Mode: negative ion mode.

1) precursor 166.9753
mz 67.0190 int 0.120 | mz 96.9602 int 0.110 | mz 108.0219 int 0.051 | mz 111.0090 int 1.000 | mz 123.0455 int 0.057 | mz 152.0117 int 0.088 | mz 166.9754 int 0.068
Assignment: No annotation. Energy setting: 27.5.

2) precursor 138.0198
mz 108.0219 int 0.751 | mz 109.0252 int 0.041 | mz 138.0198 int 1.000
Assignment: Likely formula C6H5NO3 ([M-H]-, ion C6H4NO3-). Energy setting: 27.5.

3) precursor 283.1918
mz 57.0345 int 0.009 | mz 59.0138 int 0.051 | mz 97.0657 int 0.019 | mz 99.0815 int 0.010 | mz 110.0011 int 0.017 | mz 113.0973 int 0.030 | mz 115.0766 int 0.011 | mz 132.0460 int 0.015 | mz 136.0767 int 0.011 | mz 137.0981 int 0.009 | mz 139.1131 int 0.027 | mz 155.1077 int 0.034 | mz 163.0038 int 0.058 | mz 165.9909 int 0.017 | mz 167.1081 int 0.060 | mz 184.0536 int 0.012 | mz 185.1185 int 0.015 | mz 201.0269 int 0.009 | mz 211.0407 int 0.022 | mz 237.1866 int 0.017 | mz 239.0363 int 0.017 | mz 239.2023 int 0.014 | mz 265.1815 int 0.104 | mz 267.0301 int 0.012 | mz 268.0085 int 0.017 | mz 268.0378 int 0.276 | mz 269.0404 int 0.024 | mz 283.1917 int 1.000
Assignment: Composition C16H27O4-; not identified further. Energy setting: 27.5.

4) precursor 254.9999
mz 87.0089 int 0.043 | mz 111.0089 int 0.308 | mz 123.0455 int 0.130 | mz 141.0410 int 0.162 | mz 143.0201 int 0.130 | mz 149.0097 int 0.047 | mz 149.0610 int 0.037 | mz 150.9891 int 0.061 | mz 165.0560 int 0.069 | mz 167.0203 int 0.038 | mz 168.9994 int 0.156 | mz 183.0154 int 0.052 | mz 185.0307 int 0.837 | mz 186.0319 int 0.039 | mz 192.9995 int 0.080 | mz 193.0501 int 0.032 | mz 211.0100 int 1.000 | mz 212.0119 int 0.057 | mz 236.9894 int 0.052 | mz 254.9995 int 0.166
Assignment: Mass differences fit CO2 to 211.0100, C3H2O3 to 168.9994. Energy setting: 27.5.

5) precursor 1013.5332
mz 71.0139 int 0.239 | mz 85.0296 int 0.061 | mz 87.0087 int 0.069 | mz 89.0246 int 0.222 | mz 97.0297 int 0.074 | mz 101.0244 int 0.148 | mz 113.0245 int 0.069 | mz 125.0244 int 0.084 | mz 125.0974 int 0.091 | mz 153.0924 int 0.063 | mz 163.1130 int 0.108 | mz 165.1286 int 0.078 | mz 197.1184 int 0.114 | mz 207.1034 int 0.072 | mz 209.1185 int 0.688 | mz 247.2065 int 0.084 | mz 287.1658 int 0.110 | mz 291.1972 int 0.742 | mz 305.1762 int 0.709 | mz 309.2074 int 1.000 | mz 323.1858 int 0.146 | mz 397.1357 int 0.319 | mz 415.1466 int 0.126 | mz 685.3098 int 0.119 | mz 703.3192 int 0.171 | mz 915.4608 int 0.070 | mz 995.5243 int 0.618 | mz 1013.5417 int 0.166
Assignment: Likely formula C51H82O20 ([M-H]-, ion C51H81O20-). Estimated probability 0.78. Energy setting: 27.5.
Assigned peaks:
  71.0139 = C3H3O2-
  85.0296 = C4H5O2-
  87.0087 = C3H3O3-
  89.0246 = C3H5O3-
  97.0297 = C5H5O2-
  101.0244 = C4H5O3-
  113.0245 = C5H5O3-
  125.0244 = C6H5O3-
  125.0974 = C8H13O-
  153.0924 = C9H13O2-
  163.1130 = C11H15O-
  165.1286 = C11H17O-
  197.1184 = C11H17O3-
  207.1034 = C12H15O3-
  209.1185 = C12H17O3-
  247.2065 = C17H27O-
  287.1658 = C18H23O3-
  291.1972 = C18H27O3-
  305.1762 = C18H25O4-
  309.2074 = C18H29O4-
  323.1858 = C18H27O5-
  397.1357 = C15H25O12-
  415.1466 = C15H27O13-
  685.3098 = C33H49O15-
  703.3192 = C33H51O16-
  915.4608 = C45H71O19- (loss of C6H10O)
  995.5243 = C51H79O19- (loss of H2O)
  1013.5417 = C51H81O20- precursor

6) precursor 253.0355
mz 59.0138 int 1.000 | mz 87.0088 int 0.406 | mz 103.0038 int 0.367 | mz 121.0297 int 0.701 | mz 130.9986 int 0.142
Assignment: [M-H]- of C11H10O7; best candidate, uncertain: Benzoyl meso-tartaric acid, O=C(OC(C(=O)O)C(O)C(=O)O)c1ccccc1. Likely class: Benzene and substituted derivatives. Estimated probability 0.67. Energy setting: 27.5.
Candidates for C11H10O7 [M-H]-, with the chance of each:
  Benzoyl meso-tartaric acid, O=C(OC(C(=O)O)C(O)C(=O)O)c1ccccc1: 67%
  4-benzoyloxy-2,3-dihydroxy-4-oxobutanoic acid, O=C(OC(=O)C(O)C(O)C(=O)O)c1ccccc1: 8%
  not listed: 25%
Assigned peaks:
  59.0138 = C2H3O2- (loss of C9H6O5)
  87.0088 = C3H3O3- (loss of C8H6O4)
  103.0038 = C3H3O4- (loss of C8H6O3)
  121.0297 = C7H5O2- (loss of C4H4O5)
  130.9986 = C4H3O5- (loss of C7H6O2)

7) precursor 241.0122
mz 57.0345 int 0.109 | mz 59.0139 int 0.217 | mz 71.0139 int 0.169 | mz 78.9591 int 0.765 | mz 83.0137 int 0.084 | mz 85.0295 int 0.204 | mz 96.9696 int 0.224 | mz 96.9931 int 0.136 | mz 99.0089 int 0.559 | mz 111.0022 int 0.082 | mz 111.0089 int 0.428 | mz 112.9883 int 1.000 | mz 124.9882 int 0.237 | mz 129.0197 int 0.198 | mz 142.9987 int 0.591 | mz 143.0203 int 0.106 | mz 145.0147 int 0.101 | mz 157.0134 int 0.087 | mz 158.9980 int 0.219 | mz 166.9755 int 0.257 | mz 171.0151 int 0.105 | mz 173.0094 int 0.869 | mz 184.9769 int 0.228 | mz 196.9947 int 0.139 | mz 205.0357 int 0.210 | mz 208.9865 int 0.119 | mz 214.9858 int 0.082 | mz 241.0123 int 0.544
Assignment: Formula candidates: C6H10O8P- 0.58; C7H10ClO7- 0.09. If right, neutral C6H11O8P, [M-H]-. Assuming C6H10O8P-: assigned ions: 208.9865 C5H6O7P-, 166.9755 C3H4O6P-, 145.0147 C5H5O5-, 142.9987 C5H3O5-, 129.0197 C5H5O4-, 112.9883 C4HO4-, 111.0089 C5H3O3-, 99.0089 C4H3O3-, 96.9931 C4HO3-, 96.9696 H2O4P-, 85.0295 C4H5O2-, 83.0137 C4H3O2-, 78.9591 O3P-, 71.0139 C3H3O2-, 59.0139 C2H3O2-, 57.0345 C3H5O-. Mass differences fit CH4O to 208.9865, C6H10O5 to 78.9591. Energy setting: 27.5.

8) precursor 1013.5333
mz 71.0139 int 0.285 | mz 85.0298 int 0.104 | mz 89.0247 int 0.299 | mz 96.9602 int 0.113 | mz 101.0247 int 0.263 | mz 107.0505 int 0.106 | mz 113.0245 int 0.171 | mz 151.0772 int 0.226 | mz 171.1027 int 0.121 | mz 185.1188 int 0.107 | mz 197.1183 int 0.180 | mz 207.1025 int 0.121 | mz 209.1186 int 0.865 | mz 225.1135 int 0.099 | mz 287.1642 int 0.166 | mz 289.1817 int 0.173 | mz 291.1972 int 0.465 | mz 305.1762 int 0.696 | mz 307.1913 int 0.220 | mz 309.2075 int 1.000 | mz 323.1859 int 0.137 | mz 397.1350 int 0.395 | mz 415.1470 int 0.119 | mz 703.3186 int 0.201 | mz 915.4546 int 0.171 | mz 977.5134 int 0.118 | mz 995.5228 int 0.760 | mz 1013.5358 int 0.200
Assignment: Best ion formula, uncertain: C51H81O20-. Estimated probability 0.78. Energy setting: 27.5.
Assigned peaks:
  71.0139 = C3H3O2-
  85.0298 = C4H5O2-
  89.0247 = C3H5O3-
  101.0247 = C4H5O3-
  107.0505 = C7H7O-
  113.0245 = C5H5O3-
  151.0772 = C9H11O2-
  171.1027 = C9H15O3-
  185.1188 = C10H17O3-
  197.1183 = C11H17O3-
  207.1025 = C12H15O3-
  209.1186 = C12H17O3-
  225.1135 = C12H17O4-
  289.1817 = C18H25O3-
  291.1972 = C18H27O3-
  305.1762 = C18H25O4-
  307.1913 = C18H27O4-
  309.2075 = C18H29O4-
  323.1859 = C18H27O5-
  397.1350 = C15H25O12-
  415.1470 = C15H27O13-
  703.3186 = C33H51O16-
  977.5134 = C51H77O18- (loss of 2 H2O)
  995.5228 = C51H79O19- (loss of H2O)
  1013.5358 = C51H81O20- precursor

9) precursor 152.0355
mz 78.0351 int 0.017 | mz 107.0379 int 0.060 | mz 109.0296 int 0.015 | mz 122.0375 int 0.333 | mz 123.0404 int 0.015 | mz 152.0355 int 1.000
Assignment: Likely formula C7H7NO3 ([M-H]-, ion C7H6NO3-). Energy setting: 27.5.

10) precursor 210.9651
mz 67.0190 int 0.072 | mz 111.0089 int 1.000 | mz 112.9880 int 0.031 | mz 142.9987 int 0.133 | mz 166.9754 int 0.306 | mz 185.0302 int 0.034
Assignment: Mass differences fit CO2 to 166.9754. By mass alone: 142.9987 C5H3O5-. Energy setting: 27.5.

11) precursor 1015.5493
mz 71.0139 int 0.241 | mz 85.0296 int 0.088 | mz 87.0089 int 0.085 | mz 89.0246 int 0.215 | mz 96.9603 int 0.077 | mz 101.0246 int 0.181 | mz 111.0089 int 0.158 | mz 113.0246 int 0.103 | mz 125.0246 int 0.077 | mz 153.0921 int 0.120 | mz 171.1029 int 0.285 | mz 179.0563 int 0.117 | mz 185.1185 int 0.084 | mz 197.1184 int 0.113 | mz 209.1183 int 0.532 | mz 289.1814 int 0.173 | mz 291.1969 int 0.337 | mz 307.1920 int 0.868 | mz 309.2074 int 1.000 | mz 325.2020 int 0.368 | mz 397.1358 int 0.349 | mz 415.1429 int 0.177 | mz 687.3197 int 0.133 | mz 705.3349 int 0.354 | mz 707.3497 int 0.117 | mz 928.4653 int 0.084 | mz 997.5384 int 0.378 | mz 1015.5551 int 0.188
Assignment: Likely formula C51H84O20 ([M-H]-, ion C51H83O20-). Estimated probability 0.75. Energy setting: 27.5.
Assigned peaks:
  71.0139 = C3H3O2-
  85.0296 = C4H5O2-
  87.0089 = C3H3O3-
  89.0246 = C3H5O3-
  101.0246 = C4H5O3-
  111.0089 = C5H3O3-
  113.0246 = C5H5O3-
  125.0246 = C6H5O3-
  153.0921 = C9H13O2-
  171.1029 = C9H15O3-
  179.0563 = C6H11O6-
  185.1185 = C10H17O3-
  197.1184 = C11H17O3-
  209.1183 = C12H17O3-
  289.1814 = C18H25O3-
  291.1969 = C18H27O3-
  307.1920 = C18H27O4-
  309.2074 = C18H29O4-
  325.2020 = C18H29O5-
  397.1358 = C15H25O12-
  705.3349 = C33H53O16-
  707.3497 = C33H55O16-
  997.5384 = C51H81O19- (loss of H2O)
  1015.5551 = C51H83O20- precursor

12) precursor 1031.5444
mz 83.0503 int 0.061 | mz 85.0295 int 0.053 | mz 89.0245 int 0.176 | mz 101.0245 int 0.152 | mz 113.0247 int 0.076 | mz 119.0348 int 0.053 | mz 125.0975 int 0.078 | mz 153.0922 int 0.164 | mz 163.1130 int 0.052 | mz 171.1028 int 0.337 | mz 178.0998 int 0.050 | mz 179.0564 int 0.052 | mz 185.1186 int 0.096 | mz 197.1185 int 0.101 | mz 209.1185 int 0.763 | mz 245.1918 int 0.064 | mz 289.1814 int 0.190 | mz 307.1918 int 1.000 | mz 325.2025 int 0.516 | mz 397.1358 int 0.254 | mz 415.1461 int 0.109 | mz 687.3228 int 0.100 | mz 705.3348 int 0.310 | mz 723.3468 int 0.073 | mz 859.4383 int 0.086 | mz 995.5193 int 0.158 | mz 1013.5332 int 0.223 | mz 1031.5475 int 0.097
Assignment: Best ion formula, uncertain: C51H83O21-. Estimated probability 0.78. Energy setting: 27.5.
Assigned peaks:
  83.0503 = C5H7O-
  85.0295 = C4H5O2-
  89.0245 = C3H5O3-
  101.0245 = C4H5O3-
  113.0247 = C5H5O3-
  119.0348 = C4H7O4-
  125.0975 = C8H13O-
  153.0922 = C9H13O2-
  163.1130 = C11H15O-
  171.1028 = C9H15O3-
  179.0564 = C6H11O6-
  185.1186 = C10H17O3-
  197.1185 = C11H17O3-
  209.1185 = C12H17O3-
  245.1918 = C17H25O-
  289.1814 = C18H25O3-
  307.1918 = C18H27O4-
  325.2025 = C18H29O5-
  397.1358 = C15H25O12-
  415.1461 = C15H27O13-
  687.3228 = C33H51O15-
  705.3348 = C33H53O16-
  723.3468 = C33H55O17-
  995.5193 = C51H79O19- (loss of 2 H2O)
  1013.5332 = C51H81O20- (loss of H2O)
  1031.5475 = C51H83O21- precursor

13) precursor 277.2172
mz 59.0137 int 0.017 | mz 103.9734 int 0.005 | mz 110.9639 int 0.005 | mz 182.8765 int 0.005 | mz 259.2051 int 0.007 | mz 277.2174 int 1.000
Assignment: Likely formula C18H30O2 ([M-H]-, ion C18H29O2-). Energy setting: 27.5.

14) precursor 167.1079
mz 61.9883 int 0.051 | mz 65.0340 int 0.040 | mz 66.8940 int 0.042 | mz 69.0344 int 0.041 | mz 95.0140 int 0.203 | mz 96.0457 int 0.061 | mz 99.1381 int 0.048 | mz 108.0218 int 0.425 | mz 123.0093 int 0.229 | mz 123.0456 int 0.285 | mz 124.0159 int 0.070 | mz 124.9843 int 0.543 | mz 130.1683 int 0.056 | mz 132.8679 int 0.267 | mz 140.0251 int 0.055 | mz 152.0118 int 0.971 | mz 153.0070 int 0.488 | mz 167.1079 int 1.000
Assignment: Likely formula C10H16O2 ([M-H]-, ion C10H15O2-). Energy setting: 27.5.

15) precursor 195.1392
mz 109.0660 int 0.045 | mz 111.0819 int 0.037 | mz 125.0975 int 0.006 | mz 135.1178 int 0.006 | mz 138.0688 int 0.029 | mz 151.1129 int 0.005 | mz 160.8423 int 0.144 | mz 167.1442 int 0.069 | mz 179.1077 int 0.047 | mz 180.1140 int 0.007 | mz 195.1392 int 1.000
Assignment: Composition C12H19O2-; not identified further. Estimated probability 0.99. Energy setting: 27.5.
Assigned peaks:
  109.0660 = C7H9O- (loss of C5H10O)
  111.0819 = C7H11O- (loss of C5H8O)
  125.0975 = C8H13O- (loss of C4H6O)
  135.1178 = C10H15- (loss of C2H4O2)
  138.0688 = C8H10O2-•
  167.1442 = C11H19O- (loss of CO)
  179.1077 = C11H15O2- (loss of CH4)
  195.1392 = C12H19O2- precursor

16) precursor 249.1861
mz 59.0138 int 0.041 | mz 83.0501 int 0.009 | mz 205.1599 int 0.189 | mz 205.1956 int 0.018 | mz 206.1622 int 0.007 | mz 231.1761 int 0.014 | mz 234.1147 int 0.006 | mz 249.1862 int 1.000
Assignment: A weak lead: FA 16:3, C16H26O2, [M-H]-. Estimated probability 0.56. Energy setting: 27.5.
Assigned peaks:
  59.0138 = C2H3O2- (loss of C14H22)
  83.0501 = C5H7O- (loss of C11H18O)
  205.1599 = C14H21O- (loss of C2H4O)
  205.1956 = C15H25- (loss of CO2)
  231.1761 = C16H23O- (loss of H2O)
  249.1862 = C16H25O2- precursor

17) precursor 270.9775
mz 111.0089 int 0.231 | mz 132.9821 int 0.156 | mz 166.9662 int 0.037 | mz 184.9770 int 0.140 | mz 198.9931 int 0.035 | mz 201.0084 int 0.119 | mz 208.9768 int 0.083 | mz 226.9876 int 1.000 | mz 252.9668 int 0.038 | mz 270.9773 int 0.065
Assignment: Likely inorganic or metal-containing ion. Estimated probability 0.80. Energy setting: 27.5.

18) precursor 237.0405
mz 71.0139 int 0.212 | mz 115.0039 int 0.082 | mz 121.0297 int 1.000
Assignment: [M-H]- of C11H10O6; best candidate, uncertain: 2-(benzoyloxy)butanedioic acid, O=C(O)CC(OC(=O)c1ccccc1)C(=O)O. Likely class: Benzene and substituted derivatives. Estimated probability 0.70. Energy setting: 27.5.
Candidates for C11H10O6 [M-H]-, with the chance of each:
  2-(benzoyloxy)butanedioic acid, O=C(O)CC(OC(=O)c1ccccc1)C(=O)O: 70%
  not listed: 30%
Assigned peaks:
  71.0139 = C3H3O2- (loss of C8H6O4)
  115.0039 = C4H3O4- (loss of C7H6O2)
  121.0297 = C7H5O2- (loss of C4H4O4)

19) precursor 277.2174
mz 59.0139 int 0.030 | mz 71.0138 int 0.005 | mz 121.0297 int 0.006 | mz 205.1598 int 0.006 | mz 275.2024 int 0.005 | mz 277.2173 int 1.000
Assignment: Likely formula C18H30O2 ([M-H]-, ion C18H29O2-). Likely class: Fatty Acyls. Estimated probability 0.99. Energy setting: 27.5.
Assigned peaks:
  59.0139 = C2H3O2-
  71.0138 = C3H3O2-
  121.0297 = C7H5O2- (loss of C11H24)
  205.1598 = C14H21O- (loss of C4H8O)
  277.2173 = C18H29O2- precursor

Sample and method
Source given for the study: Aconitum carmichaelii
Mass spectrometer: Q Exactive
Dataset: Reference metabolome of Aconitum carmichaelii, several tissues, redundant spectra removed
